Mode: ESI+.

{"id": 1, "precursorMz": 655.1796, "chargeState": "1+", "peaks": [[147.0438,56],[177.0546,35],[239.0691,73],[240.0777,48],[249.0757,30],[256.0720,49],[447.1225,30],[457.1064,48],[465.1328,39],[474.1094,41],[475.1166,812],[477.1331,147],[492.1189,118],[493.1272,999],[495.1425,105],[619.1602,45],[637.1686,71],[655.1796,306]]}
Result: C34H32NaO12+; most likely C34H32O12 as [M+Na]+. No structure assigned. Another ion of the same compound would help confirm this. Estimated probability 0.80. RT 308 s.
Peak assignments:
  m/z 147.0438 C9H7O2+
  m/z 239.0691 C13H12NaO3+
  m/z 457.1064 C28H18NaO5+
  m/z 475.1166 C28H20NaO6+
  m/z 492.1189 C28H21NaO7+•
  m/z 493.1272 C28H22NaO7+
  m/z 637.1686 C34H30NaO11+ loss of H2O
  m/z 655.1796 C34H32NaO12+ precursor

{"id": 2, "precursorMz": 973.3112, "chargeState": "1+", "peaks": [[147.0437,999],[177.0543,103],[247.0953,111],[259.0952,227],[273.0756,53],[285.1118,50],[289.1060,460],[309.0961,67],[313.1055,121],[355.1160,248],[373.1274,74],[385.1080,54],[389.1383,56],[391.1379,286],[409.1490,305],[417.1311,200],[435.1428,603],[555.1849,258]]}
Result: C50H53O20+; most likely C50H52O20 as [M+H]+. No structure assigned. Estimated probability 0.78. RT 290 s.
Peak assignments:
  m/z 147.0437 C9H7O2+
  m/z 177.0543 C10H9O3+
  m/z 273.0756 C15H13O5+
  m/z 285.1118 C17H17O4+
  m/z 289.1060 C16H17O5+
  m/z 309.0961 C15H17O7+
  m/z 373.1274 C20H21O7+
  m/z 385.1080 C24H17O5+
  m/z 389.1383 C24H21O5+
  m/z 391.1379 C20H23O8+
  m/z 409.1490 C20H25O9+
  m/z 435.1428 C25H23O7+
  m/z 555.1849 C29H31O11+

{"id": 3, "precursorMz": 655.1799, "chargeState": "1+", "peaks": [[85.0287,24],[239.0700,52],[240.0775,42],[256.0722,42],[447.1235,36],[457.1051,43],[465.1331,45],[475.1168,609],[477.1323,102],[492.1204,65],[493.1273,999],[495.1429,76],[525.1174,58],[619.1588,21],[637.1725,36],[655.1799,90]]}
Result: Formula candidates: C36H31O12+ (98% of fragment height). Top candidate: [M+H]+ of C36H30O12. Assuming C36H31O12+: assigned ions: 525.1174 C30H21O9+, 495.1429 C30H23O7+, 493.1273 C30H21O7+, 477.1323 C30H21O6+, 475.1168 C30H19O6+, 465.1331 C29H21O6+, 457.1051 C30H17O5+, 239.0700 C15H11O3+. Neutral losses: C6H10O5 to 493.1273, C6H12O6 to 475.1168. RT 299 s.

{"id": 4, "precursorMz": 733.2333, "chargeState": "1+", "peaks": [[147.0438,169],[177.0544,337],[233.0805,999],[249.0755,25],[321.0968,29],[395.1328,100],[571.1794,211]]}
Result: C35H41O17+; most likely C35H40O17 as [M+H]+. No structure assigned. Estimated probability 0.88. RT 286 s.
Peak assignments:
  m/z 147.0438 C9H7O2+
  m/z 177.0544 C10H9O3+
  m/z 233.0805 C13H13O4+
  m/z 395.1328 C19H23O9+
  m/z 571.1794 C29H31O12+

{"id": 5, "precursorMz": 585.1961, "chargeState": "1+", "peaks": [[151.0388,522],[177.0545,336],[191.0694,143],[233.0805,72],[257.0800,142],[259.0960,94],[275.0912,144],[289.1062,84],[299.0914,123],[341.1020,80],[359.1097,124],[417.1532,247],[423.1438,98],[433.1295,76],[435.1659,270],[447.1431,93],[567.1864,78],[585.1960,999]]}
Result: Ion formula probably C30H33O12+. Estimated probability 0.77. RT 289 s.
Peak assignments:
  m/z 151.0388 C8H7O3+
  m/z 177.0545 C10H9O3+
  m/z 233.0805 C13H13O4+
  m/z 257.0800 C15H13O4+
  m/z 259.0960 C15H15O4+
  m/z 275.0912 C15H15O5+
  m/z 289.1062 C16H17O5+
  m/z 299.0914 C17H15O5+
  m/z 341.1020 C19H17O6+
  m/z 417.1532 C22H25O8+
  m/z 423.1438 C24H23O7+
  m/z 433.1295 C25H21O7+
  m/z 435.1659 C22H27O9+
  m/z 447.1431 C26H23O7+
  m/z 567.1864 C30H31O11+ loss of H2O
  m/z 585.1960 C30H33O12+ precursor

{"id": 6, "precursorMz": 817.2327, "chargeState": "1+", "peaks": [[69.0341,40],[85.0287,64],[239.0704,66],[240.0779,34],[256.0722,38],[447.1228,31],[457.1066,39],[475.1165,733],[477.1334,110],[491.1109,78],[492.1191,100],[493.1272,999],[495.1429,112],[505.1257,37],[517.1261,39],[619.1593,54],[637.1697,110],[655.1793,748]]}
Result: Ion formula probably C42H41O17+. Estimated probability 0.83. RT 307 s.
Peak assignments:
  m/z 69.0341 C4H5O+
  m/z 85.0287 C4H5O2+
  m/z 239.0704 C15H11O3+
  m/z 475.1165 C30H19O6+
  m/z 477.1334 C30H21O6+
  m/z 491.1109 C30H19O7+
  m/z 492.1191 C30H20O7+•
  m/z 493.1272 C30H21O7+
  m/z 495.1429 C30H23O7+
  m/z 619.1593 C36H27O10+
  m/z 637.1697 C36H29O11+
  m/z 655.1793 C36H31O12+

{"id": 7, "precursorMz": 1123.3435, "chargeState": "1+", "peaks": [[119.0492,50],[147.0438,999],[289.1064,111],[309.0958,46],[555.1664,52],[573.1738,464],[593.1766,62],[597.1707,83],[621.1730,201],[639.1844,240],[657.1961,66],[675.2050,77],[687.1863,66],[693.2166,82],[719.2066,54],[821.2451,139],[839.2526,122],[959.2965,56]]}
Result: Ion formula probably C53H59N2O25+. Another ion of the same compound would help confirm this. Estimated probability 0.73. RT 286 s.
Peak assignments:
  m/z 119.0492 C8H7O+
  m/z 147.0438 C9H7O2+
  m/z 289.1064 C16H17O5+
  m/z 309.0958 C15H17O7+

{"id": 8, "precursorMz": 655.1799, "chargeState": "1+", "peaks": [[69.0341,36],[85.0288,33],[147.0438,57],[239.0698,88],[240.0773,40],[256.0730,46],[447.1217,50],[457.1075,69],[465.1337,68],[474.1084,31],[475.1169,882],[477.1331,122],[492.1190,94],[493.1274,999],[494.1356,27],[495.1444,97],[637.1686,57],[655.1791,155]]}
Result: Formula candidates: C36H31O12+ (97% of fragment height). Top candidate: [M+H]+ of C36H30O12. Assuming C36H31O12+: fragments: 637.1686 C36H29O11+, 495.1444 C30H23O7+, 493.1274 C30H21O7+, 477.1331 C30H21O6+, 475.1169 C30H19O6+, 465.1337 C29H21O6+, 457.1075 C30H17O5+, 447.1217 C29H19O5+, 239.0698 C15H11O3+, 147.0438 C9H7O2+. Neutral losses: C6H10O5 to 493.1274, C6H12O6 to 475.1169. RT 288 s.

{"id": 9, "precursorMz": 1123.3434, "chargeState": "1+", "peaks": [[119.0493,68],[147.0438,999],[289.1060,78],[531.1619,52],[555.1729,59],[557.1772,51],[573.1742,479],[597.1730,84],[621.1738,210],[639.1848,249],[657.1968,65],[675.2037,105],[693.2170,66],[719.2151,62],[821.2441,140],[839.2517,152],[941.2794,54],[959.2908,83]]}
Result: Ion formula probably C53H59N2O25+. Another ion of the same compound would help confirm this. Estimated probability 0.74. RT 284 s.
Peak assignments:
  m/z 119.0493 C8H7O+
  m/z 147.0438 C9H7O2+
  m/z 289.1060 C16H17O5+
  m/z 675.2037 C31H35N2O15+

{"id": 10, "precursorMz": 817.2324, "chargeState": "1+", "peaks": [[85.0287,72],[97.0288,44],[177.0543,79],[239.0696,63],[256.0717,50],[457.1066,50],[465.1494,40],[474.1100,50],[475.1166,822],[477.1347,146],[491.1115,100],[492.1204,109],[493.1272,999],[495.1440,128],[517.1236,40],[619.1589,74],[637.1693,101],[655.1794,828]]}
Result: Ion formula probably C42H41O17+. Estimated probability 0.83. RT 308 s.
Peak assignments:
  m/z 85.0287 C4H5O2+
  m/z 97.0288 C5H5O2+
  m/z 177.0543 C10H9O3+
  m/z 239.0696 C15H11O3+
  m/z 457.1066 C30H17O5+
  m/z 465.1494 C33H21O3+
  m/z 475.1166 C30H19O6+
  m/z 477.1347 C30H21O6+
  m/z 491.1115 C30H19O7+
  m/z 492.1204 C30H20O7+•
  m/z 493.1272 C30H21O7+
  m/z 495.1440 C30H23O7+
  m/z 619.1589 C36H27O10+
  m/z 637.1693 C36H29O11+
  m/z 655.1794 C36H31O12+

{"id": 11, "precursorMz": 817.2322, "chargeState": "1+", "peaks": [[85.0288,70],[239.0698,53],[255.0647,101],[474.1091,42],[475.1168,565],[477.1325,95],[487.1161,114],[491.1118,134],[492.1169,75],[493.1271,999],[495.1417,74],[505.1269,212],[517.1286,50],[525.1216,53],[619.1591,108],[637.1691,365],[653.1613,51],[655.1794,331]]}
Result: Ion formula probably C42H41O17+. Estimated probability 0.83. RT 299 s.
Peak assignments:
  m/z 85.0288 C4H5O2+
  m/z 239.0698 C15H11O3+
  m/z 255.0647 C15H11O4+
  m/z 475.1168 C30H19O6+
  m/z 477.1325 C30H21O6+
  m/z 487.1161 C31H19O6+
  m/z 491.1118 C30H19O7+
  m/z 493.1271 C30H21O7+
  m/z 495.1417 C30H23O7+
  m/z 505.1269 C31H21O7+
  m/z 517.1286 C32H21O7+
  m/z 619.1591 C36H27O10+
  m/z 637.1691 C36H29O11+
  m/z 655.1794 C36H31O12+

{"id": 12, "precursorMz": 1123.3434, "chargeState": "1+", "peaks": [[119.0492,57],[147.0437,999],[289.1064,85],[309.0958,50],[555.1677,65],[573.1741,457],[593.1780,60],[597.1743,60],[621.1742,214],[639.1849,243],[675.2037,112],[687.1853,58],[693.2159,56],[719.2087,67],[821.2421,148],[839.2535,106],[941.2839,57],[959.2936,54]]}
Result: Ion formula probably C53H59N2O25+. Another ion of the same compound would help confirm this. Estimated probability 0.72. RT 283 s.
Peak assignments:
  m/z 119.0492 C8H7O+
  m/z 147.0437 C9H7O2+
  m/z 289.1064 C16H17O5+
  m/z 309.0958 C15H17O7+
  m/z 675.2037 C31H35N2O15+

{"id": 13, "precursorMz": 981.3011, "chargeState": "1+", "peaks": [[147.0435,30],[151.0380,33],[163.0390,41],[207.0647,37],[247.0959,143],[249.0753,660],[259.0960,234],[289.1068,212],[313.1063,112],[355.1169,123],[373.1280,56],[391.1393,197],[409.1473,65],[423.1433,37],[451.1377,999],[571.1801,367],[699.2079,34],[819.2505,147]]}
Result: Ion formula probably C48H53O22+. Estimated probability 0.51. RT 291 s.
Peak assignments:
  m/z 163.0390 C9H7O3+
  m/z 247.0959 C14H15O4+
  m/z 249.0753 C13H13O5+
  m/z 259.0960 C15H15O4+
  m/z 289.1068 C16H17O5+
  m/z 313.1063 C18H17O5+
  m/z 355.1169 C20H19O6+
  m/z 373.1280 C20H21O7+
  m/z 391.1393 C20H23O8+
  m/z 451.1377 C25H23O8+
  m/z 571.1801 C29H31O12+
  m/z 819.2505 C42H43O17+

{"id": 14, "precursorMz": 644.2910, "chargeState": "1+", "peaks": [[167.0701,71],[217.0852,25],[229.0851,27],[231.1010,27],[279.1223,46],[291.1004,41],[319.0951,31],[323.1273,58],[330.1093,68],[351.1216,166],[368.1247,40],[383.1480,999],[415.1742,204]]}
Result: Ion formula probably C30H46NO14+. A better scan would help confirm this. Some main peaks are unassigned, so the spectrum may be mixed. RT 283 s.

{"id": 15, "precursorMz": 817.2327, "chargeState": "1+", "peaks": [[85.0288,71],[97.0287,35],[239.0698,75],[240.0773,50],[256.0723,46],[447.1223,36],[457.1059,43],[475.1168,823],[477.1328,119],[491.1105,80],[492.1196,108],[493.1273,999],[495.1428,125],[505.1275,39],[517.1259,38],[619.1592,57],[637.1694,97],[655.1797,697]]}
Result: Ion formula probably C42H41O17+. Estimated probability 0.83. RT 306 s.
Peak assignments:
  m/z 85.0288 C4H5O2+
  m/z 239.0698 C15H11O3+
  m/z 457.1059 C30H17O5+
  m/z 475.1168 C30H19O6+
  m/z 477.1328 C30H21O6+
  m/z 491.1105 C30H19O7+
  m/z 492.1196 C30H20O7+•
  m/z 493.1273 C30H21O7+
  m/z 495.1428 C30H23O7+
  m/z 619.1592 C36H27O10+
  m/z 637.1694 C36H29O11+
  m/z 655.1797 C36H31O12+

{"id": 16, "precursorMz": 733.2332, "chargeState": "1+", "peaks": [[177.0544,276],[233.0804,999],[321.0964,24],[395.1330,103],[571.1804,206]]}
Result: C35H41O17+; most likely C35H40O17 as [M+H]+. No structure assigned. Estimated probability 0.88. RT 285 s.
Peak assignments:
  m/z 177.0544 C10H9O3+
  m/z 233.0804 C13H13O4+
  m/z 395.1330 C19H23O9+
  m/z 571.1804 C29H31O12+

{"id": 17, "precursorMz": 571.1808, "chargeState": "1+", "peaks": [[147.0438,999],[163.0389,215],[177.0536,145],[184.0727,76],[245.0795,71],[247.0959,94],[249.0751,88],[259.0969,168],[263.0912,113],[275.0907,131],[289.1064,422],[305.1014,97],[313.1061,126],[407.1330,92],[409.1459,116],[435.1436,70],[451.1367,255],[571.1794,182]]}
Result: Ion formula probably C29H31O12+. Estimated probability 0.84. RT 304 s.
Ranked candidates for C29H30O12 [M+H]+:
  Apiumoside, CC(C)(OC1OC(COC(=O)C=Cc2ccc(O)cc2)C(O)C(O)C1O)C1Cc2cc3ccc(=O)oc3c(O)c2O1, p=14%
  none of these, p=86%
Peak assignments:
  m/z 147.0438 C9H7O2+
  m/z 163.0389 C9H7O3+
  m/z 247.0959 C14H15O4+
  m/z 249.0751 C13H13O5+
  m/z 259.0969 C15H15O4+
  m/z 263.0912 C14H15O5+
  m/z 275.0907 C15H15O5+
  m/z 289.1064 C16H17O5+
  m/z 305.1014 C16H17O6+
  m/z 313.1061 C18H17O5+
  m/z 407.1330 C20H23O9+
  m/z 409.1459 C27H21O4+
  m/z 435.1436 C25H23O7+
  m/z 571.1794 C29H31O12+ precursor

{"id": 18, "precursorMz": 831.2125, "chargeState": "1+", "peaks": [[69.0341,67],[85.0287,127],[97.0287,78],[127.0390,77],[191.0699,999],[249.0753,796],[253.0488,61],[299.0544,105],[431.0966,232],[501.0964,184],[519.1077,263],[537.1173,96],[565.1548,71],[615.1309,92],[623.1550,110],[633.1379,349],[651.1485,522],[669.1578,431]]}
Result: Ion formula probably C42H39O18+. Estimated probability 0.51. RT 309 s.
Peak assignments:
  m/z 69.0341 C4H5O+
  m/z 85.0287 C4H5O2+
  m/z 97.0287 C5H5O2+
  m/z 127.0390 C6H7O3+
  m/z 191.0699 C11H11O3+
  m/z 249.0753 C13H13O5+
  m/z 253.0488 C15H9O4+
  m/z 299.0544 C16H11O6+
  m/z 431.0966 C21H19O10+
  m/z 501.0964 C31H17O7+
  m/z 519.1077 C31H19O8+
  m/z 537.1173 C31H21O9+
  m/z 565.1548 C26H29O14+
  m/z 623.1550 C35H27O11+
  m/z 633.1379 C36H25O11+
  m/z 651.1485 C36H27O12+
  m/z 669.1578 C36H29O13+

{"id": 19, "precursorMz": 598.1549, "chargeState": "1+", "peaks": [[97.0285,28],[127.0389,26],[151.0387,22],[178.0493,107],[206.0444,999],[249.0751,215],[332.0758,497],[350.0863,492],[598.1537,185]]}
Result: Formula candidates: C29H28NO13+ (92% of fragment height). Assuming C29H28NO13+: assigned ions: 350.0863 C16H16NO8+, 332.0758 C16H14NO7+, 249.0751 C13H13O5+, 206.0444 C10H8NO4+, 178.0493 C9H8NO3+. RT 290 s.

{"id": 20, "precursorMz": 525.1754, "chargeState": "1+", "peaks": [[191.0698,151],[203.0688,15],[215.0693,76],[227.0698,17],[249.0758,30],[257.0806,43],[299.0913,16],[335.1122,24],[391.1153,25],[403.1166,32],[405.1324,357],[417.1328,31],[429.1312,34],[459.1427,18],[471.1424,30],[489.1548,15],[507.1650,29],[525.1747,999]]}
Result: Ion formula probably C28H29O10+. A better scan would help confirm this. Estimated probability 0.72. RT 296 s.
Peak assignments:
  m/z 191.0698 C11H11O3+
  m/z 227.0698 C14H11O3+
  m/z 249.0758 C13H13O5+
  m/z 257.0806 C15H13O4+
  m/z 299.0913 C17H15O5+
  m/z 335.1122 C17H19O7+
  m/z 403.1166 C24H19O6+
  m/z 405.1324 C24H21O6+
  m/z 417.1328 C25H21O6+
  m/z 459.1427 C27H23O7+ loss of CH6O3
  m/z 471.1424 C28H23O7+ loss of 3 H2O
  m/z 489.1548 C28H25O8+ loss of 2 H2O
  m/z 507.1650 C28H27O9+ loss of H2O
  m/z 525.1747 C28H29O10+ precursor

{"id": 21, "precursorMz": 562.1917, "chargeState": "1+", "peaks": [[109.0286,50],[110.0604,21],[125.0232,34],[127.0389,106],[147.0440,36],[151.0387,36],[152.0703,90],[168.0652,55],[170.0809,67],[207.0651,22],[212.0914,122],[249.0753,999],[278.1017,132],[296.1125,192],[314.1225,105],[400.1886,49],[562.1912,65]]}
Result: Ion formula probably C27H32NO12+. Estimated probability 0.84. RT 289 s.
Peak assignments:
  m/z 109.0286 C6H5O2+
  m/z 127.0389 C6H7O3+
  m/z 152.0703 C8H10NO2+
  m/z 168.0652 C8H10NO3+
  m/z 170.0809 C8H12NO3+
  m/z 212.0914 C10H14NO4+
  m/z 249.0753 C13H13O5+
  m/z 278.1017 C14H16NO5+
  m/z 296.1125 C14H18NO6+
  m/z 314.1225 C14H20NO7+
  m/z 562.1912 C27H32NO12+ precursor

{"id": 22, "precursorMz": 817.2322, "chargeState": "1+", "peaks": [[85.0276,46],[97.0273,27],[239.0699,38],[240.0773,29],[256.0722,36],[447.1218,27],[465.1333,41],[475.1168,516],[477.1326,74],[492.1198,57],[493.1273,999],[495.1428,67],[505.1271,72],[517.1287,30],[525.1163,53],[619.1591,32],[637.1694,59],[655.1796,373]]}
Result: Ion formula probably C42H41O17+. Estimated probability 0.83. RT 310 s.
Peak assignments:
  m/z 85.0276 C4H5O2+
  m/z 465.1333 C29H21O6+
  m/z 475.1168 C30H19O6+
  m/z 477.1326 C30H21O6+
  m/z 493.1273 C30H21O7+
  m/z 495.1428 C30H23O7+
  m/z 505.1271 C31H21O7+
  m/z 525.1163 C30H21O9+
  m/z 637.1694 C36H29O11+
  m/z 655.1796 C36H31O12+

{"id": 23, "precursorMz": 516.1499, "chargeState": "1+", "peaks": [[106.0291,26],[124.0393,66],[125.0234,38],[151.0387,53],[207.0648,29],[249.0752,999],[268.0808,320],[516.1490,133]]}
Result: Ion formula probably C25H26NO11+. A better scan would help confirm this. Estimated probability 0.69. RT 295 s.
Peak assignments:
  m/z 151.0387 C8H7O3+
  m/z 249.0752 C13H13O5+
  m/z 268.0808 C12H14NO6+
  m/z 516.1490 C25H26NO11+ precursor

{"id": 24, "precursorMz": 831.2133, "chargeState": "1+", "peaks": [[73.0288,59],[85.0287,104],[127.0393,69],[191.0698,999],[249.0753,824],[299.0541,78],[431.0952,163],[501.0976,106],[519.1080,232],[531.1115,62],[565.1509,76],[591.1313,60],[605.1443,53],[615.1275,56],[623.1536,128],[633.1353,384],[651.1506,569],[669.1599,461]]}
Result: Ion formula probably C42H39O18+. Estimated probability 0.51. RT 310 s.
Peak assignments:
  m/z 73.0288 C3H5O2+
  m/z 85.0287 C4H5O2+
  m/z 127.0393 C6H7O3+
  m/z 191.0698 C11H11O3+
  m/z 249.0753 C13H13O5+
  m/z 299.0541 C16H11O6+
  m/z 501.0976 C31H17O7+
  m/z 519.1080 C31H19O8+
  m/z 531.1115 C25H23O13+
  m/z 565.1509 C33H25O9+
  m/z 591.1313 C34H23O10+
  m/z 605.1443 C35H25O10+
  m/z 623.1536 C35H27O11+
  m/z 651.1506 C36H27O12+
  m/z 669.1599 C36H29O13+

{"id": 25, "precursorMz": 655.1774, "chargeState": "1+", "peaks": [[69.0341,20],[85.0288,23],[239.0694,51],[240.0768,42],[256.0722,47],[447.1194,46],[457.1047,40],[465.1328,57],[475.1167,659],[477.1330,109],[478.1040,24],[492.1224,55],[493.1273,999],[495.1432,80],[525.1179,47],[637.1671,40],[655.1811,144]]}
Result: Formula candidates: C31H31N2O14+ (94% of fragment height); C34H32NaO12+ (100% of fragment height). Top candidate: [M+H]+ of C31H30N2O14. Assuming C31H31N2O14+: assigned ions: 525.1179 C30H21O9+, 495.1432 C30H23O7+, 493.1273 C30H21O7+, 477.1330 C30H21O6+, 475.1167 C30H19O6+, 465.1328 C29H21O6+, 457.1047 C25H17N2O7+, 447.1194 C24H19N2O7+, 239.0694 C15H11O3+. Neutral losses: C6H10O5 to 493.1273, C6H12O6 to 475.1167. RT 311 s.

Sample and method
Sample origin: Aloe camperi
Instrument: Orbitrap Fusion
Setting: botanical garden, adult live plants
Material: stem
Data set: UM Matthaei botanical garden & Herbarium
